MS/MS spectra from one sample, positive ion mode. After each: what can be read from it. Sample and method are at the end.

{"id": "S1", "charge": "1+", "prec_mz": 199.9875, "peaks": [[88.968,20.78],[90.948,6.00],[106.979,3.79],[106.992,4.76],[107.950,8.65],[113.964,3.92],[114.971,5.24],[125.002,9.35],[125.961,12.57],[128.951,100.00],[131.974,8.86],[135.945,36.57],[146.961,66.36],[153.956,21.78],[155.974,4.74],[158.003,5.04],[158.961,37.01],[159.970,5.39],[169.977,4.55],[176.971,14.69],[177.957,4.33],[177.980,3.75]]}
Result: Likely inorganic or metal-containing ion. Estimated probability 0.80. Observed at 202 s.

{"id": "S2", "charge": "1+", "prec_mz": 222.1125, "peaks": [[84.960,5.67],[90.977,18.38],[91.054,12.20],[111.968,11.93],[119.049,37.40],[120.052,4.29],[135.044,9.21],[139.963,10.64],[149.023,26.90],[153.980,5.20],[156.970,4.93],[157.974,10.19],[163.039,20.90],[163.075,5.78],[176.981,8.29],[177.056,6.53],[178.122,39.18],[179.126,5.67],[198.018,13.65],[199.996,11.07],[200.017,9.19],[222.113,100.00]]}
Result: Tentative composition C12H16NO3+. Estimated probability 0.69. Observed at 201 s.
Assigned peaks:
- 91.054 = C7H7+
- 119.049 = C8H7O+
- 135.044 = C8H7O2+ (C4H9NO lost)
- 149.023 = C8H5O3+ (C4H11N lost)
- 163.039 = C9H7O3+ (C3H9N lost)
- 163.075 = C10H11O2+ (C2H5NO lost)
- 177.056 = C10H9O3+ (C2H7N lost)
- 178.122 = C11H16NO+ (CO2 lost)
- 222.113 = precursor

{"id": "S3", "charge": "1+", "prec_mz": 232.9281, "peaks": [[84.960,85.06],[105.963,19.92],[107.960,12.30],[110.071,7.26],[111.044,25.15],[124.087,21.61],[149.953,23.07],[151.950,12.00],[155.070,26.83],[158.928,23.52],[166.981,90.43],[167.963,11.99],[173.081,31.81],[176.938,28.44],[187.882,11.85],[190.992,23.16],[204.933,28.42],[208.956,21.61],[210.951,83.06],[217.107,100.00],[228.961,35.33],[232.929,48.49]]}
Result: Likely inorganic or metal-containing ion. Estimated probability 0.80. Observed at 201 s.

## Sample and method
MS platform: Q Exactive
Run type: blank
Title: ONR RatStudy
